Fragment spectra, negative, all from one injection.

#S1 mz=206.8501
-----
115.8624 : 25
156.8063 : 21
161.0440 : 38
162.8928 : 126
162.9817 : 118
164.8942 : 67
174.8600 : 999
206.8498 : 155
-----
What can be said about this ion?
Reads as inorganic or metal-containing ion. Estimated probability 0.80. It comes off at 27.3 min. CE 21.5.

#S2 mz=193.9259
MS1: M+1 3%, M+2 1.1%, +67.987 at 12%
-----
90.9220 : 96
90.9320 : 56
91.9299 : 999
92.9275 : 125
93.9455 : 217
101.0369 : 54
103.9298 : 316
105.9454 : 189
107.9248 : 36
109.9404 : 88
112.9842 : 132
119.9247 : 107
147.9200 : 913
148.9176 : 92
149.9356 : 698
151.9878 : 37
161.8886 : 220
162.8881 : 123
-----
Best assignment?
Reads as inorganic or metal-containing ion. Estimated probability 0.80. It comes off at 27.3 min. CE 21.5.

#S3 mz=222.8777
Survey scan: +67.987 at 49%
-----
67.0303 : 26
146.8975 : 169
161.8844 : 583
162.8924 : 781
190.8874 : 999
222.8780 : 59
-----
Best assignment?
Reads as inorganic or metal-containing ion. Estimated probability 0.80. It comes off at 27.3 min. CE 21.5.

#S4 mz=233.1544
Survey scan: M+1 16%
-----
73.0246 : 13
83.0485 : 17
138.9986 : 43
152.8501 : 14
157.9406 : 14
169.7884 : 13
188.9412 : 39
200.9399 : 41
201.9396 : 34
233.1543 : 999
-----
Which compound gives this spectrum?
Reads as inorganic or metal-containing ion. This scan alone may not settle the call. Estimated probability 0.78. It comes off at 27.3 min. CE 21.5.

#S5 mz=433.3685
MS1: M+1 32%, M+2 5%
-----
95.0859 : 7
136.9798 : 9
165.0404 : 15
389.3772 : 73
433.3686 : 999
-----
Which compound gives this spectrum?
Tentative composition C28H49O3-. It comes off at 27.4 min. CE 21.5.

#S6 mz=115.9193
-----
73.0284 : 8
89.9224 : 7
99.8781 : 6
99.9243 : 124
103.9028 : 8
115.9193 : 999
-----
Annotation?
Reads as inorganic or metal-containing ion. This scan alone may not settle the call. Estimated probability 0.78. It comes off at 27.4 min. CE 21.5.

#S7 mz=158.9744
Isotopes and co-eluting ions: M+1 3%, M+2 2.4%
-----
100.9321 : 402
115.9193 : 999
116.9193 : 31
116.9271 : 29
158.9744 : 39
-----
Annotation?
Reads as inorganic or metal-containing ion. Estimated probability 0.80. It comes off at 27.4 min. CE 21.5.

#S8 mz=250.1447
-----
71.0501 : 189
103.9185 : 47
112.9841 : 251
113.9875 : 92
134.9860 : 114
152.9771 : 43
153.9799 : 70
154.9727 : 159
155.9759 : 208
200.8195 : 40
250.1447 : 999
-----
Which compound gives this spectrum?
Reads as inorganic or metal-containing ion. Estimated probability 0.80. The spectrum may be mixed. It comes off at 27.4 min. CE 21.5.

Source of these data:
Species: Solanum lycopersicum
Instrument: Thermo Q Exactive Plus Orbitrap
Study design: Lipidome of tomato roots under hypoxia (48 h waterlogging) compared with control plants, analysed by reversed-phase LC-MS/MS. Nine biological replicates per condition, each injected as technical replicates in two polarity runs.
Run details: material: roots; strain: Moneymaker; method: C30 reversed phase, negative mode; treatment: hypoxia (48 h waterlogging); extract: isopropanol/chloroform/methanol lipid extraction
Title: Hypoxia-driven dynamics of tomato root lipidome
